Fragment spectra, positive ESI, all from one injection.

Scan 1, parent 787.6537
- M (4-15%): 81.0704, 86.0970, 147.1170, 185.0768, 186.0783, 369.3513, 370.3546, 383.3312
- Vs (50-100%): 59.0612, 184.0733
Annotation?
Fragments with one fitting formula: 147.1170 C11H15+, 86.0970 C5H12N+, 81.0704 C6H9+, 59.0612 C2H7N2+. RT 8.2 min.

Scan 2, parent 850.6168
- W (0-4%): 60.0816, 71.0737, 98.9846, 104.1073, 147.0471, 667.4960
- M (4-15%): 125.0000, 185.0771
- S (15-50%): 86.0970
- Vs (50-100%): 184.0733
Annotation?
Tentative composition C49H87NO8P+. RT 3.9 min.

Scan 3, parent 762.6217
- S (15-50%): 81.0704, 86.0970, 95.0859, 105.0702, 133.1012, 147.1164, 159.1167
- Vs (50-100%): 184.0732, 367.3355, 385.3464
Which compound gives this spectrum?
Fragments with one fitting formula: 159.1167 C12H15+, 147.1164 C11H15+, 133.1012 C10H13+, 105.0702 C8H9+, 95.0859 C7H11+, 86.0970 C5H12N+, 81.0704 C6H9+. RT 8.4 min.

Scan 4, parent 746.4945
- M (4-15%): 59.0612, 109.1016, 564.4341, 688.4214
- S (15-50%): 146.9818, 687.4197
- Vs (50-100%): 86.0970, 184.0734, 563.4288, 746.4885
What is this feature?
Fragments with one fitting formula: 109.1016 C8H13+, 86.0970 C5H12N+, 59.0612 C2H7N2+. RT 3.5 min.

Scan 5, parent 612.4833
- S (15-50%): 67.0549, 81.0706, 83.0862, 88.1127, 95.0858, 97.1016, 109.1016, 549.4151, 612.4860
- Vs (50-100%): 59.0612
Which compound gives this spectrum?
Tentative composition C35H66NO7+. Estimated probability 0.56. RT 4.3 min.
Annotated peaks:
- 612.4860 = C35H66NO7+ (precursor)
- 549.4151 = C33H57O6+ (loss of C2H9NO)
- 109.1016 = C8H13+
- 97.1016 = C7H13+
- 95.0858 = C7H11+
- 83.0862 = C6H11+
- 81.0706 = C6H9+
- 67.0549 = C5H7+

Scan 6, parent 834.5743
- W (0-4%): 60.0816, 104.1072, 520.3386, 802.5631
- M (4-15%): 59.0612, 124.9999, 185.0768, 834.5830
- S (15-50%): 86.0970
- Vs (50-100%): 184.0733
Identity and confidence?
Fragments with one fitting formula: 86.0970 C5H12N+, 59.0612 C2H7N2+. RT 8.2 min.

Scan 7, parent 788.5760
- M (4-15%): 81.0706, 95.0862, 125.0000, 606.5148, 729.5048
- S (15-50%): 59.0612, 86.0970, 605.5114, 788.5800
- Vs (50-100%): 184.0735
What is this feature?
Precursor loses C3H9N to 729.5048. Fragments with one fitting formula: 95.0862 C7H11+, 86.0970 C5H12N+, 81.0706 C6H9+, 59.0612 C2H7N2+. RT 6.8 min.

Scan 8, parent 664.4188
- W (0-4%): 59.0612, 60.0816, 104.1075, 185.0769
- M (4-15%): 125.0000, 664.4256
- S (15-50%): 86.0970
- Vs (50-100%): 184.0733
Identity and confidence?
Tentative composition C33H63NO10P+. RT 2.3 min.
Annotated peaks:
- 664.4256 = C33H63NO10P+ (precursor)
- 125.0000 = C2H6O4P+
- 86.0970 = C5H12N+

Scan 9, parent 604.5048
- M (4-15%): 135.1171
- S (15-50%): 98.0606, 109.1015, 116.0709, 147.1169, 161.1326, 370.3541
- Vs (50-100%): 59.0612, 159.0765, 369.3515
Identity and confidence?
Fragments with one fitting formula: 161.1326 C12H17+, 159.0765 C6H11N2O3+, 147.1169 C11H15+, 135.1171 C10H15+, 116.0709 C5H10NO2+, 109.1015 C8H13+, 98.0606 C5H8NO+, 59.0612 C2H7N2+. RT 6.3 min.

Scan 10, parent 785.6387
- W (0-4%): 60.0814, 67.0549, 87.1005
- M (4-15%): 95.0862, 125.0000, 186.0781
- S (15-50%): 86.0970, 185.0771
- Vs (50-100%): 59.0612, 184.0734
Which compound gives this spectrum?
Fragments with one fitting formula: 86.0970 C5H12N+, 59.0612 C2H7N2+. RT 6.6 min.

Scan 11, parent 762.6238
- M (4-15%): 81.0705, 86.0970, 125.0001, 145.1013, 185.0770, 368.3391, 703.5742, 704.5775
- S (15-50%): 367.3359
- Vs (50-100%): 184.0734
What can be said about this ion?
Fragments with one fitting formula: 86.0970 C5H12N+, 81.0705 C6H9+. RT 6.8 min.

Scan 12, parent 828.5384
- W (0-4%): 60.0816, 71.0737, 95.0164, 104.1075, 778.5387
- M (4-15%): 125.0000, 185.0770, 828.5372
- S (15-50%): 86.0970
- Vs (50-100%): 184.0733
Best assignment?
Tentative composition C44H79NO11P+. Class: Glycerophospholipids. Estimated probability 0.87. RT 2.6 min.
Annotated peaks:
- 828.5372 = C44H79NO11P+ (precursor)
- 125.0000 = C2H6O4P+
- 86.0970 = C5H12N+

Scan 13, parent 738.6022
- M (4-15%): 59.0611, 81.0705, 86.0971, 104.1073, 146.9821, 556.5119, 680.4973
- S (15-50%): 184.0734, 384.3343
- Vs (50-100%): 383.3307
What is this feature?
Fragments with one fitting formula: 104.1073 C5H14NO+, 86.0971 C5H12N+, 81.0705 C6H9+, 59.0611 C2H7N2+. RT 7.7 min.

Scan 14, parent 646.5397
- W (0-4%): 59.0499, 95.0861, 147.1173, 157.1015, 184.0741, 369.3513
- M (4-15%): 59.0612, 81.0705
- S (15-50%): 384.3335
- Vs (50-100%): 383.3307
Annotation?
Fragments with one fitting formula: 81.0705 C6H9+, 59.0612 C2H7N2+. RT 6.5 min.

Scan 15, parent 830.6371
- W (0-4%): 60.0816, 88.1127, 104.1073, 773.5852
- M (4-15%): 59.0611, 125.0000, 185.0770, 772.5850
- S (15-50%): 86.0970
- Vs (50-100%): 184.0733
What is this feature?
Fragments with one fitting formula: 86.0970 C5H12N+, 59.0611 C2H7N2+. RT 8.2 min.

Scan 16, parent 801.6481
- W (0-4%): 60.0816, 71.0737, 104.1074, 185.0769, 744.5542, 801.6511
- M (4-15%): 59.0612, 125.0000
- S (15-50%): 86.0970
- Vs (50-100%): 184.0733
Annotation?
Tentative composition C45H90N2O7P+. Another ion of the same compound would help confirm this. Estimated probability 0.56. RT 6.7 min.
Annotated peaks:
- 801.6511 = C45H90N2O7P+ (precursor)
- 125.0000 = C2H6O4P+
- 86.0970 = C5H12N+
- 59.0612 = C2H7N2+

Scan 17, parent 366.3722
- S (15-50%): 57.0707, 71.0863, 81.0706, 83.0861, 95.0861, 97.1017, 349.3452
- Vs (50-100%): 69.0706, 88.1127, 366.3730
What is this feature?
A weak lead: FA 24:1 amide, C24H47NO, [M+H]+. Estimated probability 0.57. RT 5.5 min.
Annotated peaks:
- 366.3730 = C24H48NO+ (precursor)
- 97.1017 = C7H13+
- 95.0861 = C7H11+
- 88.1127 = C5H14N+
- 83.0861 = C6H11+
- 81.0706 = C6H9+
- 71.0863 = C5H11+
- 69.0706 = C5H9+
- 57.0707 = C4H9+

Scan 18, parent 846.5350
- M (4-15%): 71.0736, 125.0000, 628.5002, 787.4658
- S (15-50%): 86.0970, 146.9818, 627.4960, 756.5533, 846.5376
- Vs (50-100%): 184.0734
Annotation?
Precursor loses C3H9N to 787.4658. Fragments with one fitting formula: 86.0970 C5H12N+. RT 6.0 min.

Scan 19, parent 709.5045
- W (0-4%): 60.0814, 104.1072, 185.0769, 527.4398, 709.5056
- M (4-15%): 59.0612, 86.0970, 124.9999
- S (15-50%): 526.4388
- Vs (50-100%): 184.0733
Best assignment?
Fragments with one fitting formula: 86.0970 C5H12N+, 59.0612 C2H7N2+. RT 6.0 min.

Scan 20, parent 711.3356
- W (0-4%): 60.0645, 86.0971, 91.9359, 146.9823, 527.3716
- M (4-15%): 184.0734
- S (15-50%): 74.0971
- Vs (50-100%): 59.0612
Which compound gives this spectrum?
Fragments with one fitting formula: 74.0971 C4H12N+, 59.0612 C2H7N2+. RT 2.5 min.

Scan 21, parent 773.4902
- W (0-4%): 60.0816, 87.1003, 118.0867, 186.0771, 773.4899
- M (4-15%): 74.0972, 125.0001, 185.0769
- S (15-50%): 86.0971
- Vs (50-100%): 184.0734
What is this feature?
Fragments with one fitting formula: 86.0971 C5H12N+, 74.0972 C4H12N+. RT 7.4 min.

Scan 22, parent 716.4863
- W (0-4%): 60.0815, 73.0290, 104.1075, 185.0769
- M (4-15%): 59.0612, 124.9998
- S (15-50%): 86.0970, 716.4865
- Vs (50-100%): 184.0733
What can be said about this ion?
Fragments with one fitting formula: 86.0970 C5H12N+, 59.0612 C2H7N2+. RT 3.0 min.

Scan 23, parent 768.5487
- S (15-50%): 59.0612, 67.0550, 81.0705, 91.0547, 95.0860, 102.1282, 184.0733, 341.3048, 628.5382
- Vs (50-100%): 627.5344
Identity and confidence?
Tentative composition C43H79NO8P+. Estimated probability 0.86. RT 9.2 min.
Annotated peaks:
- 627.5344 = C41H71O4+
- 341.3048 = C21H41O3+
- 102.1282 = C6H16N+
- 95.0860 = C7H11+
- 91.0547 = C7H7+
- 81.0705 = C6H9+
- 67.0550 = C5H7+

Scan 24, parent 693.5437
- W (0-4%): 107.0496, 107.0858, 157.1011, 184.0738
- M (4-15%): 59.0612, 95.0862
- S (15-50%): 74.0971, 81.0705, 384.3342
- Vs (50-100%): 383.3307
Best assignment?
Fragments with one fitting formula: 81.0705 C6H9+, 74.0971 C4H12N+. RT 7.7 min.

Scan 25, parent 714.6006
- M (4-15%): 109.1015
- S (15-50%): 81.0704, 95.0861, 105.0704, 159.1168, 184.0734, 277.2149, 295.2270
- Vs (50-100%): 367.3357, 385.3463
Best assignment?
Ion C45H80NO5+, likely [M+NH4]+ of C45H76O5; structure open. Class: Steroids and steroid derivatives. Estimated probability 0.81. RT 8.7 min.
Annotated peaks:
- 385.3463 = C27H45O+
- 367.3357 = C27H43+
- 295.2270 = C18H31O3+
- 159.1168 = C12H15+
- 109.1015 = C8H13+
- 105.0704 = C8H9+
- 95.0861 = C7H11+
- 81.0704 = C6H9+

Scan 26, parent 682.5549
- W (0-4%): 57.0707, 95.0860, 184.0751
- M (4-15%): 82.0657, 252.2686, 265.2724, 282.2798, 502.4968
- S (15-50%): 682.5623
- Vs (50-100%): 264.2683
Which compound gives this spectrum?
Ranked ion formulas (unconfirmed): C47H72NO2+ 0.34. Fragments with one fitting formula: 82.0657 C5H8N+. RT 7.5 min.

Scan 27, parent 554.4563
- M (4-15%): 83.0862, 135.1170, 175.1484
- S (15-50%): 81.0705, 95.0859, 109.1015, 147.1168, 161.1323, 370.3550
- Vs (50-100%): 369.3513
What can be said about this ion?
Tentative composition C36H60NO3+. Estimated probability 0.70. RT 9.1 min.
Annotated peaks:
- 369.3513 = C27H45+
- 175.1484 = C13H19+
- 161.1323 = C12H17+
- 147.1168 = C11H15+
- 135.1170 = C10H15+
- 109.1015 = C8H13+
- 95.0859 = C7H11+
- 83.0862 = C6H11+
- 81.0705 = C6H9+

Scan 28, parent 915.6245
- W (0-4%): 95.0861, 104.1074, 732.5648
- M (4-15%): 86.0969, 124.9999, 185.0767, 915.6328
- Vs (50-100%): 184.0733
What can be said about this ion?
Probably PC 44:10;O, C52H84NO9P, as [M+NH4]+. Estimated probability 0.79. RT 9.1 min.
Annotated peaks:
- 915.6328 = C52H88N2O9P+ (precursor)
- 124.9999 = C2H6O4P+
- 86.0969 = C5H12N+

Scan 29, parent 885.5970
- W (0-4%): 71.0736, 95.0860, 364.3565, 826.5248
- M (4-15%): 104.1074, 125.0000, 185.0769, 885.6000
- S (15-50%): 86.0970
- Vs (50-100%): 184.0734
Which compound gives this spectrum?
Fragments with one fitting formula: 104.1074 C5H14NO+, 86.0970 C5H12N+. RT 8.9 min.

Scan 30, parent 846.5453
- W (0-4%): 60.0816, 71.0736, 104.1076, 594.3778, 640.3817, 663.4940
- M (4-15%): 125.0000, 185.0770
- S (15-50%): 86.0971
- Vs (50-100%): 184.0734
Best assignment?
A weak lead: PC 36:4;O4, C44H80NO12P, [M+H]+. Estimated probability 0.51. RT 4.4 min.
Annotated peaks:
- 125.0000 = C2H6O4P+
- 86.0971 = C5H12N+

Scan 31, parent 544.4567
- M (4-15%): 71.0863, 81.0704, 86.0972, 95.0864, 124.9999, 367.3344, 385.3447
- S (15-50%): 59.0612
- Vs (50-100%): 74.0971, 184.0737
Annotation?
Fragments with one fitting formula: 95.0864 C7H11+, 86.0972 C5H12N+, 81.0704 C6H9+, 74.0971 C4H12N+, 71.0863 C5H11+, 59.0612 C2H7N2+. RT 5.8 min.

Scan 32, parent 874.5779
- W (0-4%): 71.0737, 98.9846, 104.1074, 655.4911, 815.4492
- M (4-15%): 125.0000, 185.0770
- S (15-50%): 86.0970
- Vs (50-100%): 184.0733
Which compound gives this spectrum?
Tentative composition C44H86NNaO12P+. Another ion of the same compound would help confirm this. Estimated probability 0.62. RT 4.0 min.
Annotated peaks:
- 86.0970 = C5H12N+

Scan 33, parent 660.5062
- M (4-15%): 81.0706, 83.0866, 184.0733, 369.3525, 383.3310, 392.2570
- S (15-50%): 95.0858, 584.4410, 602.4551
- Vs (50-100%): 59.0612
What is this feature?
Fragments with one fitting formula: 95.0858 C7H11+, 83.0866 C6H11+, 81.0706 C6H9+, 59.0612 C2H7N2+. RT 9.0 min.

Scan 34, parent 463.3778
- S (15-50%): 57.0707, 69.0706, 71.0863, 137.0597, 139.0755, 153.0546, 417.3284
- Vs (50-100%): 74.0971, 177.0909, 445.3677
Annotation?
Ion C29H51O4+, likely [M+H]+ of C29H50O4; structure open. Estimated probability 0.71. RT 4.8 min.
Annotated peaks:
- 445.3677 = C29H49O3+ (loss of H2O)
- 177.0909 = C11H13O2+
- 153.0546 = C8H9O3+
- 139.0755 = C8H11O2+
- 137.0597 = C8H9O2+
- 71.0863 = C5H11+
- 69.0706 = C5H9+
- 57.0707 = C4H9+
Candidates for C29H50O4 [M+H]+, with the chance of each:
- Alpha-Tocospiro A, CC(=O)C1(O)C(C)=C(C)C(=O)C12CCC(C)(CCCC(C)CCCC(C)CCCC(C)C)O2, p=8%
- CC1=C(C)C(=O)C2(CCC(C)(O)CCCC(C)CCCC(C)CCCC(C)C)OC2(C)C1=O, p=5%
- CC(=O)C12OC(C)(CCCC(C)CCCC(C)CCCC(C)C)CCC1(O)C(=O)C(C)=C2C, p=5%
- other, p=82%

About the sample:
Sample origin: Homo sapiens
Study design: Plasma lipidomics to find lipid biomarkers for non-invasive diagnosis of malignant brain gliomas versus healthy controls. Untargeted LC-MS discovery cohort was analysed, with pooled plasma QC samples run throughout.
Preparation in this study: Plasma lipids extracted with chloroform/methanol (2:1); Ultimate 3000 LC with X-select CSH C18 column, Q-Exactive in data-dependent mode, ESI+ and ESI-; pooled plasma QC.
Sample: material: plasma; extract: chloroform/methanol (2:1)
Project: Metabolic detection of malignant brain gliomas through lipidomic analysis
